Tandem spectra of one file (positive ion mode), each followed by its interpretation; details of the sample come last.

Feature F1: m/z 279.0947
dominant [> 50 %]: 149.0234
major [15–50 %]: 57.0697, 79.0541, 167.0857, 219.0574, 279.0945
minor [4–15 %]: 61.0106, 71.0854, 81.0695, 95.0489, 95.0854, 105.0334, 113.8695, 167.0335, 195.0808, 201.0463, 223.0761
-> Tentative composition C18H16OP+. Much of the strong signal is not assigned to this ion. It comes off at 0.6 min.

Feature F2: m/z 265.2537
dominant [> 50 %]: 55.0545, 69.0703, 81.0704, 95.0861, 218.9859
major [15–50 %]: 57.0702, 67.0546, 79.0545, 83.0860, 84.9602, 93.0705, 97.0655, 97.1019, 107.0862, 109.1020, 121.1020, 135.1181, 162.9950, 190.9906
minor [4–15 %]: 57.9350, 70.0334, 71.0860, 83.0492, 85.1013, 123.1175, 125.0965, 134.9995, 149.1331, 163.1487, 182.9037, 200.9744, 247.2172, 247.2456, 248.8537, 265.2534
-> The ion is C18H33O+. (p = 1.00). It comes off at 0.7 min.
Annotated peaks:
- 265.2534 C18H33O+ (precursor)
- 163.1487 C12H19+
- 149.1331 C11H17+
- 125.0965 C8H13O+
- 123.1175 C9H15+
- 121.1020 C9H13+
- 109.1020 C8H13+
- 107.0862 C8H11+
- 97.1019 C7H13+
- 97.0655 C6H9O+
- 95.0861 C7H11+
- 93.0705 C7H9+
- 85.1013 C6H13+
- 83.0860 C6H11+
- 83.0492 C5H7O+
- 81.0704 C6H9+
- 79.0545 C6H7+
- 71.0860 C5H11+
- 69.0703 C5H9+
- 67.0546 C5H7+
- 57.0702 C4H9+
- 55.0545 C4H7+

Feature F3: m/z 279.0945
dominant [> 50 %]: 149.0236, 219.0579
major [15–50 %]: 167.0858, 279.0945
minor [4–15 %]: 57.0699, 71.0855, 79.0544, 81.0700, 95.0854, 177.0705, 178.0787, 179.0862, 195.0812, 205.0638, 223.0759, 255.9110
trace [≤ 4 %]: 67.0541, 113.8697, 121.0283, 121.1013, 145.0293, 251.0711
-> Tentative composition C18H16OP+. Much of the strong signal is not assigned to this ion. It comes off at 0.8 min.

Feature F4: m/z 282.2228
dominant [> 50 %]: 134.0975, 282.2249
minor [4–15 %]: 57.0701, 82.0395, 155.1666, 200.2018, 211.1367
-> By mass alone: 82.0395 C3H4N3+, 57.0701 C4H9+. It comes off at 0.8 min.

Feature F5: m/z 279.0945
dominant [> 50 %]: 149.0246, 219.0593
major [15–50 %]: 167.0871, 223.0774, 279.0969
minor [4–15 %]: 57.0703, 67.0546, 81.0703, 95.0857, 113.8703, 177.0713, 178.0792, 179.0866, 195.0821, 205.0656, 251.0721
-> Tentative composition C18H16OP+. Much of the strong signal is not assigned to this ion. It comes off at 0.9 min.

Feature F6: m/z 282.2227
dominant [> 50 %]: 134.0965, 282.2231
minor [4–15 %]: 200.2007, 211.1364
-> C20H28N+; most likely C20H27N as [M+H]+. No structure assigned. (p = 0.83). It comes off at 1.0 min.
Annotated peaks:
- 282.2231 C20H28N+ (precursor)
- 211.1364 C15H17N+•
- 134.0965 C9H12N+

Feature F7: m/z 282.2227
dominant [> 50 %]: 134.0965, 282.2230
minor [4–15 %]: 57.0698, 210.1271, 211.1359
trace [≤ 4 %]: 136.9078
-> [M+H]+ of C20H27N; best candidate, uncertain: DBDPA, CC(C)(C)c1ccc(Nc2ccc(C(C)(C)C)cc2)cc1. Likely class: Benzene and substituted derivatives. (p = 0.65). It comes off at 1.2 min.
Annotated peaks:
- 282.2230 C20H28N+ (precursor)
- 211.1359 C15H17N+•
- 210.1271 C15H16N+
- 134.0965 C9H12N+
- 57.0698 C4H9+
Chance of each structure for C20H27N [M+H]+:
- DBDPA, CC(C)(C)c1ccc(Nc2ccc(C(C)(C)C)cc2)cc1, p=65%
- N-phenyl-4-(2,4,4-trimethylpentan-2-yl)aniline, CC(C)(C)CC(C)(C)c1ccc(Nc2ccccc2)cc1, p=3%
- not listed, p=32%

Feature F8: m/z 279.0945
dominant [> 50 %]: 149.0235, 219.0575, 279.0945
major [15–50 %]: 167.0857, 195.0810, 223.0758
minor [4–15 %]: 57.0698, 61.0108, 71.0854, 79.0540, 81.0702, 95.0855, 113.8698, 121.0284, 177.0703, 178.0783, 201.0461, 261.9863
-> Tentative composition C18H16OP+. Much of the strong signal is not assigned to this ion. It comes off at 1.2 min.

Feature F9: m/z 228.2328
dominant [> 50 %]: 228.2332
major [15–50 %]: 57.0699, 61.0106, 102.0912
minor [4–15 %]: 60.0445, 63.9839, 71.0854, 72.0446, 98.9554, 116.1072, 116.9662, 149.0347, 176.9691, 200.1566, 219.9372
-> C14H30NO+; most likely C14H29NO as [M+H]+. No structure assigned. (p = 0.80). It comes off at 1.2 min.
Annotated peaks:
- 228.2332 C14H30NO+ (precursor)
- 116.1072 C6H14NO+
- 102.0912 C5H12NO+
- 72.0446 C3H6NO+
- 71.0854 C5H11+
- 60.0445 C2H6NO+
- 57.0699 C4H9+
Chance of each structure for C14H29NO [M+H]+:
- Tetradecanamide, CCCCCCCCCCCCCC(N)=O, p=43%
- NN-Dimethyllauramide, CCCCCCCCCCCC(=O)N(C)C, p=22%
- N-ethyldodecanamide, CCCCCCCCCCCC(=O)NCC, p=5%
- not listed, p=30%

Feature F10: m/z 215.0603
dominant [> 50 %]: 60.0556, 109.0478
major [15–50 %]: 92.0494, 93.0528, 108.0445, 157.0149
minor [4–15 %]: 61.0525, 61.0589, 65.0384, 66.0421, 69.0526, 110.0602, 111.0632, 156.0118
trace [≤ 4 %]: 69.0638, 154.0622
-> [M+H]+ of C7H10N4O2S; best candidate, uncertain: sulfaguanidine, N=C(N)NS(=O)(=O)c1ccc(N)cc1. Likely class: Benzene and substituted derivatives. (p = 0.57). It comes off at 1.3 min.
Annotated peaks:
- 156.0118 C6H6NO2S+
- 110.0602 C6H8NO+
- 108.0445 C6H6NO+
- 92.0494 C6H6N+
- 65.0384 C5H5+
Chance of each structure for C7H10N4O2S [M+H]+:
- sulfaguanidine, N=C(N)NS(=O)(=O)c1ccc(N)cc1, p=57%
- not listed, p=43%

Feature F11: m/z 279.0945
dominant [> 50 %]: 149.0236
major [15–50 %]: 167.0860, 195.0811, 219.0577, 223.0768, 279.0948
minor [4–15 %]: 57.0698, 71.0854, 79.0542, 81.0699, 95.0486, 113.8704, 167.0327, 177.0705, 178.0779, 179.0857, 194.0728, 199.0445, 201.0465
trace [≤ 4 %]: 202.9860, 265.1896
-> Tentative composition C18H16OP+. Much of the strong signal is not assigned to this ion. It comes off at 1.4 min.

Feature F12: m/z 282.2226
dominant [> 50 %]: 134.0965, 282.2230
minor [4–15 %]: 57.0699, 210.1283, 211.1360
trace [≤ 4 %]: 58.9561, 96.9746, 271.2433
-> [M+H]+ of C20H27N; best candidate, uncertain: N-phenyl-4-(2,4,4-trimethylpentan-2-yl)aniline, CC(C)(C)CC(C)(C)c1ccc(Nc2ccccc2)cc1. Likely class: Benzene and substituted derivatives. (p = 0.56). It comes off at 1.4 min.
Annotated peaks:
- 282.2230 C20H28N+ (precursor)
- 211.1360 C15H17N+•
- 210.1283 C15H16N+
- 134.0965 C9H12N+
- 57.0699 C4H9+
Chance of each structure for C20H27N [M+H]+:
- N-phenyl-4-(2,4,4-trimethylpentan-2-yl)aniline, CC(C)(C)CC(C)(C)c1ccc(Nc2ccccc2)cc1, p=56%
- DBDPA, CC(C)(C)c1ccc(Nc2ccc(C(C)(C)C)cc2)cc1, p=10%
- 4-(2-methylheptan-2-yl)-N-phenylaniline, CCCCCC(C)(C)c1ccc(Nc2ccccc2)cc1, p=6%
- not listed, p=28%

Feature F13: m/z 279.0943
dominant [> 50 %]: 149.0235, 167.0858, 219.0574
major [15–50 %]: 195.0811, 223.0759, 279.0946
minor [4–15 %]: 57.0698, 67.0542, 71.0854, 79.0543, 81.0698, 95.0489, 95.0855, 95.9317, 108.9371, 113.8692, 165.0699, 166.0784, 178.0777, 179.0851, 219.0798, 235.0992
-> Tentative composition C18H16OP+. Much of the strong signal is not assigned to this ion. It comes off at 1.5 min.

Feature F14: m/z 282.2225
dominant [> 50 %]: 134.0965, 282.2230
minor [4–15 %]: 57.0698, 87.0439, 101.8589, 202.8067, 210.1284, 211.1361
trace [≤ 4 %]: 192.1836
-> [M+H]+ of C20H27N; best candidate, uncertain: N-phenyl-4-(2,4,4-trimethylpentan-2-yl)aniline, CC(C)(C)CC(C)(C)c1ccc(Nc2ccccc2)cc1. Likely class: Benzene and substituted derivatives. (p = 0.55). It comes off at 1.5 min.
Annotated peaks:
- 282.2230 C20H28N+ (precursor)
- 211.1361 C15H17N+•
- 210.1284 C15H16N+
- 134.0965 C9H12N+
- 57.0698 C4H9+
Chance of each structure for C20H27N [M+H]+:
- N-phenyl-4-(2,4,4-trimethylpentan-2-yl)aniline, CC(C)(C)CC(C)(C)c1ccc(Nc2ccccc2)cc1, p=55%
- DBDPA, CC(C)(C)c1ccc(Nc2ccc(C(C)(C)C)cc2)cc1, p=10%
- 4-(2-methylheptan-2-yl)-N-phenylaniline, CCCCCC(C)(C)c1ccc(Nc2ccccc2)cc1, p=6%
- not listed, p=29%

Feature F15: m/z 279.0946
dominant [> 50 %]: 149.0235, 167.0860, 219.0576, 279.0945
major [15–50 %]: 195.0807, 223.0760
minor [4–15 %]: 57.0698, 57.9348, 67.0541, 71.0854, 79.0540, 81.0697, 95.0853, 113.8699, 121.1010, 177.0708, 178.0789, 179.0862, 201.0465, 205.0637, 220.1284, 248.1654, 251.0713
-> Tentative composition C18H16OP+. Much of the strong signal is not assigned to this ion. It comes off at 1.5 min.

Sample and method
Acquired on: Orbitrap ID-X
Study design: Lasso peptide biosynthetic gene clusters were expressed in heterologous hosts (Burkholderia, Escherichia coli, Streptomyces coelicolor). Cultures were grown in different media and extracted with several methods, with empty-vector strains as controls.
Method: Orbitrap ID-X LC-MS/MS
Run type: standard
Title: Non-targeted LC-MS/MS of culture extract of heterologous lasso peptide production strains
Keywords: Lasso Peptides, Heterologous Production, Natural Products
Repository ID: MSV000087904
